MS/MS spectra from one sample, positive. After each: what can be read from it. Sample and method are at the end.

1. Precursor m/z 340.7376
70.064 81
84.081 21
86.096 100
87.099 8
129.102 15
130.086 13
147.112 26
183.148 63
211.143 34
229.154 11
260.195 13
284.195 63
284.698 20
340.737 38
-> By mass alone: 86.096 C5H12N+, 84.081 C5H10N+, 70.064 C4H8N+. Commonly read as 86.096 (leucine or isoleucine immonium), 84.081 (lysine or pipecolate immonium), 70.064 (proline immonium), though other structures fit. It comes off at 4.7 min.

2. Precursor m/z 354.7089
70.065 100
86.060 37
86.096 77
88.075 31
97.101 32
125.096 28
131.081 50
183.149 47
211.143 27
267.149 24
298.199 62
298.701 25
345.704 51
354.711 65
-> By mass alone: 97.101 C7H13+, 88.075 C4H10NO+, 86.096 C5H12N+, 86.060 C4H8NO+, 70.065 C4H8N+. Commonly read as 86.096 (leucine or isoleucine immonium), 70.065 (proline immonium), though other structures fit. It comes off at 4.7 min.

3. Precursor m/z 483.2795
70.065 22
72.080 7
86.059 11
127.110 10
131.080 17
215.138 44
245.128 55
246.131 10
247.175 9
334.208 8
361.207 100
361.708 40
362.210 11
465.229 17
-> By mass alone: 86.059 C4H8NO+, 72.080 C4H10N+, 70.065 C4H8N+. Commonly read as 70.065 (proline immonium), though other structures fit. It comes off at 4.7 min.

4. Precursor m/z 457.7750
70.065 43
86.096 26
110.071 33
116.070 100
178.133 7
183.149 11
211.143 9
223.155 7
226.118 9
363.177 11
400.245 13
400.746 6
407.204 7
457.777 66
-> By mass alone: 116.070 C5H10NO2+, 86.096 C5H12N+, 70.065 C4H8N+. Commonly read as 86.096 (leucine or isoleucine immonium), 70.065 (proline immonium), though other structures fit. It comes off at 5.2 min.

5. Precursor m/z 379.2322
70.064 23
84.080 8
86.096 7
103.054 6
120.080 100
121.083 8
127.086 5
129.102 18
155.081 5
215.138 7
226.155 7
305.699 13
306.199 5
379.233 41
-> C19H31N4O4+; most likely C19H30N4O4 as [M+H]+. No structure assigned. It comes off at 5.1 min.
Possible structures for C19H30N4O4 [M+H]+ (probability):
- CC(C)C(NC(=O)C(CCCN)NC(=O)C(N)Cc1ccccc1)C(=O)O (in silico) (13%)
- none of these (87%)
Annotated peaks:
- m/z 379.233 precursor
- m/z 226.155 C11H20N3O2+
- m/z 215.138 C10H19N2O3+
- m/z 155.081 C7H11N2O2+
- m/z 129.102 C6H13N2O+
- m/z 127.086 C6H11N2O+
- m/z 103.054 C8H7+
- m/z 86.096 C5H12N+
- m/z 84.080 C5H10N+
- m/z 70.064 C4H8N+

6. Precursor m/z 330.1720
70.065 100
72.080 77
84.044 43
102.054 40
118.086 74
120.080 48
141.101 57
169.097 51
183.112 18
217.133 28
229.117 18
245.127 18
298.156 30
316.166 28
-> By mass alone: 118.086 C5H12NO2+, 102.054 C4H8NO2+, 72.080 C4H10N+, 70.065 C4H8N+. Commonly read as 70.065 (proline immonium), though other structures fit. It comes off at 5.1 min.

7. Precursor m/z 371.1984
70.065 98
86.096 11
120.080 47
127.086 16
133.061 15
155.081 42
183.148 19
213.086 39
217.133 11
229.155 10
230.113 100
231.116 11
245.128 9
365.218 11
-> By mass alone: 86.096 C5H12N+, 70.065 C4H8N+. Commonly read as 70.065 (proline immonium), though other structures fit. Tentative formulas, best first: C18H31N2O4S+ (score 0.13, explains 84%). It comes off at 4.7 min.

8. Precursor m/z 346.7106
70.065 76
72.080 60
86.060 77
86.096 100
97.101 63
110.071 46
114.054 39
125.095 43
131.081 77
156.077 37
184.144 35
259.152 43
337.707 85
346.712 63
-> By mass alone: 97.101 C7H13+, 86.096 C5H12N+, 86.060 C4H8NO+, 72.080 C4H10N+, 70.065 C4H8N+. Commonly read as 86.096 (leucine or isoleucine immonium), 70.065 (proline immonium), though other structures fit. It comes off at 4.7 min.

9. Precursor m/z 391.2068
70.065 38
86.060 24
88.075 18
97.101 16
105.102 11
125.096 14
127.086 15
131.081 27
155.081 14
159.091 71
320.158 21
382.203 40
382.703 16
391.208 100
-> By mass alone: 105.102 C4H13N2O+, 97.101 C7H13+, 88.075 C4H10NO+, 86.060 C4H8NO+, 70.065 C4H8N+. Commonly read as 70.065 (proline immonium), though other structures fit. It comes off at 5.1 min.

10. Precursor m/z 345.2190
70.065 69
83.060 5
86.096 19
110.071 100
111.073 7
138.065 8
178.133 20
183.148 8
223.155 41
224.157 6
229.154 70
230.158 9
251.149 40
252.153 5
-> By mass alone: 86.096 C5H12N+, 70.065 C4H8N+. Commonly read as 86.096 (leucine or isoleucine immonium), 70.065 (proline immonium), though other structures fit. It comes off at 5.1 min.

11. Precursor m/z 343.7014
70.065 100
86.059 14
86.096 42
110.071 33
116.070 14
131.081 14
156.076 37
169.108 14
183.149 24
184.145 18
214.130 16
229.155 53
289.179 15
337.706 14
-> By mass alone: 116.070 C5H10NO2+, 86.096 C5H12N+, 86.059 C4H8NO+, 70.065 C4H8N+. Commonly read as 86.096 (leucine or isoleucine immonium), 70.065 (proline immonium), though other structures fit. It comes off at 4.7 min.

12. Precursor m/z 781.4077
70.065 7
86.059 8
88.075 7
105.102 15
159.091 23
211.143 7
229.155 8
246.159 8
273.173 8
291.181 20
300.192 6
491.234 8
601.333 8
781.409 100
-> By mass alone: 105.102 C4H13N2O+, 88.075 C4H10NO+, 86.059 C4H8NO+, 70.065 C4H8N+. Commonly read as 70.065 (proline immonium), though other structures fit. It comes off at 5.2 min.

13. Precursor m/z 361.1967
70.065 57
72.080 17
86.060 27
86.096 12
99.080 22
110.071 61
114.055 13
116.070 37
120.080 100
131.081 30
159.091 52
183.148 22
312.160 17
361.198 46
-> By mass alone: 116.070 C5H10NO2+, 86.096 C5H12N+, 86.060 C4H8NO+, 72.080 C4H10N+, 70.065 C4H8N+. Commonly read as 70.065 (proline immonium), though other structures fit. It comes off at 4.9 min.

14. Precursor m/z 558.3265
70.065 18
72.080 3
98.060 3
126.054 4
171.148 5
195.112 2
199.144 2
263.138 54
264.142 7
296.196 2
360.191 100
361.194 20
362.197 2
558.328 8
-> [M+H]+ of C29H43N5O6; probably CC(C)C(N)C(=O)NC(C(=O)N1CCCC1C(=O)N1CCCC1C(=O)NC(Cc1ccccc1)C(=O)O)C(C)C or a near isomer. It comes off at 5.1 min.
Possible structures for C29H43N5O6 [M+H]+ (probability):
- CC(C)C(N)C(=O)NC(C(=O)N1CCCC1C(=O)N1CCCC1C(=O)NC(Cc1ccccc1)C(=O)O)C(C)C (79%)
- none of these (21%)
Annotated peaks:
- m/z 558.328 precursor
- m/z 263.138 C14H19N2O3+
- m/z 171.148 C9H19N2O+
- m/z 126.054 C6H8NO2+
- m/z 70.065 C4H8N+

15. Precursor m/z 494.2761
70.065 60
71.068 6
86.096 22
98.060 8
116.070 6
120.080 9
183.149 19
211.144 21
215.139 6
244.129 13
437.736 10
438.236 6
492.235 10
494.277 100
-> By mass alone: 116.070 C5H10NO2+, 86.096 C5H12N+, 70.065 C4H8N+. Commonly read as 86.096 (leucine or isoleucine immonium), 70.065 (proline immonium), though other structures fit. It comes off at 5.2 min.

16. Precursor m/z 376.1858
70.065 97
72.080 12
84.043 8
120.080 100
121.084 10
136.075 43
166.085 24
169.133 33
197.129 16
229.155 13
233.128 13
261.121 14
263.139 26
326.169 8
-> C19H26N3O5+; most likely C19H25N3O5 as [M+H]+. No structure assigned. It comes off at 5.3 min.
Annotated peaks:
- m/z 326.169 C15H24N3O5+
- m/z 263.139 C14H19N2O3+
- m/z 261.121 C14H17N2O3+
- m/z 233.128 C13H17N2O2+
- m/z 197.129 C10H17N2O2+
- m/z 169.133 C9H17N2O+
- m/z 166.085 C9H12NO2+
- m/z 136.075 C8H10NO+
- m/z 84.043 C4H6NO+
- m/z 72.080 C4H10N+
- m/z 70.065 C4H8N+

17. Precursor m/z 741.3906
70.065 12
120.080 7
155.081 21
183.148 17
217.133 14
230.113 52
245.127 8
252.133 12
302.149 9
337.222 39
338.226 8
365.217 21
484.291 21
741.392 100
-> C36H53N8O9+; most likely C36H52N8O9 as [M+H]+. No structure assigned. It comes off at 5.0 min.
Possible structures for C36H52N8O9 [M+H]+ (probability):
- CCC(C)C(NC(=O)C1CCCN1C(=O)CNC(=O)C1CCCN1C(=O)C(N)Cc1ccccc1)C(=O)N1CCCC1C(=O)NC(CC(N)=O)C(=O)O (47%)
- none of these (53%)
Annotated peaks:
- m/z 741.392 precursor
- m/z 302.149 C16H20N3O3+
- m/z 252.133 C12H18N3O3+
- m/z 217.133 C13H17N2O+
- m/z 155.081 C7H11N2O2+
- m/z 70.065 C4H8N+

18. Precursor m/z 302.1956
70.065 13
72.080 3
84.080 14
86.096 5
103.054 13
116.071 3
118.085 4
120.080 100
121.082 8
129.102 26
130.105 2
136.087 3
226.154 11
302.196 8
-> By mass alone: 84.080 C5H10N+, 70.065 C4H8N+. It comes off at 4.7 min.

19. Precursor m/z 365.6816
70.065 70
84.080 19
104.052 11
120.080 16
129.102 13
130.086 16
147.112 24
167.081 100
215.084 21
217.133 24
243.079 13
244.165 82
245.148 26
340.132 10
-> By mass alone: 84.080 C5H10N+, 70.065 C4H8N+. Commonly read as 84.080 (lysine or pipecolate immonium), 70.065 (proline immonium), though other structures fit. It comes off at 5.0 min.

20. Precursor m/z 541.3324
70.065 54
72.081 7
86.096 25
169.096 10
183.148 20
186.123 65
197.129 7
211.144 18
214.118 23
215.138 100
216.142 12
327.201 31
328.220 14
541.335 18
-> By mass alone: 86.096 C5H12N+, 72.081 C4H10N+, 70.065 C4H8N+. Commonly read as 86.096 (leucine or isoleucine immonium), 70.065 (proline immonium), though other structures fit. Tentative formulas, best first: C24H49N2O11+ (score 0.08, explains 96%). It comes off at 4.7 min.

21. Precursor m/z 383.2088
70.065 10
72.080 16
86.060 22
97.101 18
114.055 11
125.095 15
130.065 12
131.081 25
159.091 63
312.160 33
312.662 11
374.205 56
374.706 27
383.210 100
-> By mass alone: 97.101 C7H13+, 86.060 C4H8NO+, 72.080 C4H10N+, 70.065 C4H8N+. Commonly read as 70.065 (proline immonium), though other structures fit. It comes off at 5.3 min.

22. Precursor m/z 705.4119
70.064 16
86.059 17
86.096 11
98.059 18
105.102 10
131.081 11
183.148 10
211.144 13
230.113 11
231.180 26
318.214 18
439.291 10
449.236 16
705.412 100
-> By mass alone: 105.102 C4H13N2O+, 86.096 C5H12N+, 86.059 C4H8NO+, 70.064 C4H8N+. Commonly read as 86.096 (leucine or isoleucine immonium), 70.064 (proline immonium), though other structures fit. It comes off at 4.7 min.

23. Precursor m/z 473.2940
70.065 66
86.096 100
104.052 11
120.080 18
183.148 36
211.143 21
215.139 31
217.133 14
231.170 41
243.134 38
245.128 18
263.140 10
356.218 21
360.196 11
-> C22H41N4O7+; most likely C22H40N4O7 as [M+H]+. No structure assigned. It comes off at 4.7 min.
Annotated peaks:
- m/z 356.218 C17H30N3O5+
- m/z 245.128 C14H17N2O2+
- m/z 243.134 C11H19N2O4+
- m/z 231.170 C11H23N2O3+
- m/z 217.133 C13H17N2O+
- m/z 215.139 C10H19N2O3+
- m/z 86.096 C5H12N+
- m/z 70.065 C4H8N+

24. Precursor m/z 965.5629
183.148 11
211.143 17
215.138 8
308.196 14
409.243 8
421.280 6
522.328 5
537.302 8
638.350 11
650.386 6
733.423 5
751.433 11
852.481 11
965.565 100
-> [M+H]+ of C45H76N10O13; a weak lead is CCC(C)C(N)C(=O)N1CCCC1C(=O)N1CCCC1C(=O)NC(CC(C)C)C(=O)NC(C(=O)NC(CCC(N)=O)C(=O)NC(C(=O)N1CCCC1C(=O)NC(C(=O)O)C(C)C)C(C)O)C(C)O or something close to it. It comes off at 5.0 min.
Possible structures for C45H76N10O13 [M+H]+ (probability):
- CCC(C)C(N)C(=O)N1CCCC1C(=O)N1CCCC1C(=O)NC(CC(C)C)C(=O)NC(C(=O)NC(CCC(N)=O)C(=O)NC(C(=O)N1CCCC1C(=O)NC(C(=O)O)C(C)C)C(C)O)C(C)O (52%)
- none of these (48%)

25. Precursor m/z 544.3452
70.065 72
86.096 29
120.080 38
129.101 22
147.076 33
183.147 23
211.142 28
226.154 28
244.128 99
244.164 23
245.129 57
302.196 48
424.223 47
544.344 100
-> By mass alone: 86.096 C5H12N+, 70.065 C4H8N+. Commonly read as 86.096 (leucine or isoleucine immonium), 70.065 (proline immonium), though other structures fit. It comes off at 4.7 min.

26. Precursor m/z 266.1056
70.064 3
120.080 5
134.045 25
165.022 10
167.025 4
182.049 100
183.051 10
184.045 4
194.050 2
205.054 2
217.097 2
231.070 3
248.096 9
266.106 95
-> Likely CSc1nc(NCC=C(C)CO)c2[nH]cnc2n1 (C11H15N5OS, [M+H]+). It comes off at 4.8 min.
Possible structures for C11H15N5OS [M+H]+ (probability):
- CSc1nc(NCC=C(C)CO)c2[nH]cnc2n1 (73%)
- none of these (27%)
Annotated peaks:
- m/z 266.106 precursor
- m/z 248.096 C11H14N5S+
- m/z 182.049 C6H8N5S+ (piece *Nc1nc(SC)nc2nc[nH]c12)
- m/z 165.022 C6H5N4S+ (piece *c1nc(SC)nc2nc[nH]c12)
- m/z 134.045 C5H4N5+

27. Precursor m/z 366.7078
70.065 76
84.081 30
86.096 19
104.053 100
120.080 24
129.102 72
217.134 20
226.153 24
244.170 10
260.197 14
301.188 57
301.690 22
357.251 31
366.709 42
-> By mass alone: 86.096 C5H12N+, 84.081 C5H10N+, 70.065 C4H8N+. Commonly read as 86.096 (leucine or isoleucine immonium), 84.081 (lysine or pipecolate immonium), 70.065 (proline immonium), though other structures fit. It comes off at 5.2 min.

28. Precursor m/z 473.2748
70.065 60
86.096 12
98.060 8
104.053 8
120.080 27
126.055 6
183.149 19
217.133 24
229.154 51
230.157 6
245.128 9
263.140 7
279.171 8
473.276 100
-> Best ion formula, uncertain: C25H37N4O5+. This ion alone may not settle the call. It comes off at 5.1 min.
Annotated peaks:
- m/z 473.276 precursor
- m/z 245.128 C14H17N2O2+
- m/z 217.133 C13H17N2O+
- m/z 126.055 C6H8NO2+
- m/z 98.060 C5H8NO+
- m/z 86.096 C5H12N+
- m/z 70.065 C4H8N+

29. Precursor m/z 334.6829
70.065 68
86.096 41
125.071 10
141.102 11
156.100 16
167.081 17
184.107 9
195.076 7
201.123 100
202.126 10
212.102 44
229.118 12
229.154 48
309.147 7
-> By mass alone: 86.096 C5H12N+, 70.065 C4H8N+. Commonly read as 86.096 (leucine or isoleucine immonium), 70.065 (proline immonium), though other structures fit. It comes off at 4.9 min.

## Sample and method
Organism: Burkholderia
MS platform: impact
Strain: Burkholderia thailandensis E264
Time: 48 h
Medium: LB
Extract: solid-phase extraction
Project: Burkholderia trimethoprim LB
Tags: Burkholderia, Trimethoprim
